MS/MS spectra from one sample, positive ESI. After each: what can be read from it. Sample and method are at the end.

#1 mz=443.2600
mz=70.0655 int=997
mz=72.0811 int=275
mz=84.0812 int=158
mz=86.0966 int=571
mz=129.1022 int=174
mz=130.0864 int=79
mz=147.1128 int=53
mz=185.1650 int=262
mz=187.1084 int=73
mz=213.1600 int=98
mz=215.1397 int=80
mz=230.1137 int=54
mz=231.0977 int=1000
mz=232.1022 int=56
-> Low-mass fragments fit 147.1128 C6H15N2O2+, 86.0966 C5H12N+, 84.0812 C5H10N+, 72.0811 C4H10N+, 70.0655 C4H8N+. Commonly read as 86.0966 (leucine or isoleucine immonium), 84.0812 (lysine or pipecolate immonium), 70.0655 (proline immonium), though other structures fit. Elutes at 86 s.

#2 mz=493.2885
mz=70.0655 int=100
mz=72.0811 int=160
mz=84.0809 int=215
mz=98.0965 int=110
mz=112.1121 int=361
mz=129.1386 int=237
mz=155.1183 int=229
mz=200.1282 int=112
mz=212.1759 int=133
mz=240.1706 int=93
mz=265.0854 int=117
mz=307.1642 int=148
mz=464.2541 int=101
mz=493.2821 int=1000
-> Low-mass fragments fit 129.1386 C7H17N2+, 112.1121 C7H14N+, 98.0965 C6H12N+, 84.0809 C5H10N+, 72.0811 C4H10N+, 70.0655 C4H8N+. Commonly read as 84.0809 (lysine or pipecolate immonium), 70.0655 (proline immonium), though other structures fit. Elutes at 88 s.

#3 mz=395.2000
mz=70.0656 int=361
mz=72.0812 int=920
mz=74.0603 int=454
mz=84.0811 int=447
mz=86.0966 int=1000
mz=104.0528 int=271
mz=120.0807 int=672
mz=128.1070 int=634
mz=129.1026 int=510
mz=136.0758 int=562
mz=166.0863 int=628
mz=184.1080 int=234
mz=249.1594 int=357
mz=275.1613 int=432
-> Low-mass fragments fit 120.0807 C8H10N+, 86.0966 C5H12N+, 84.0811 C5H10N+, 74.0603 C3H8NO+, 72.0812 C4H10N+, 70.0656 C4H8N+. Commonly read as 120.0807 (phenylalanine immonium), 86.0966 (leucine or isoleucine immonium), 84.0811 (lysine or pipecolate immonium), though other structures fit. Candidate ion formulas, none certain: C20H31N2O4S+ (score 0.22, explains 88%). Elutes at 85 s.

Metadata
Species: Rattus norvegicus
Instrument: Q Exactive
Study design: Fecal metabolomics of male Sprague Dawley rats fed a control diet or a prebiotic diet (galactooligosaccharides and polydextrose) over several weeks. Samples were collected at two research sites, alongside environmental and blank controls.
Sample metadata: material: feces
Study: ONR RatStudy
Keywords: Sleep Deprivation
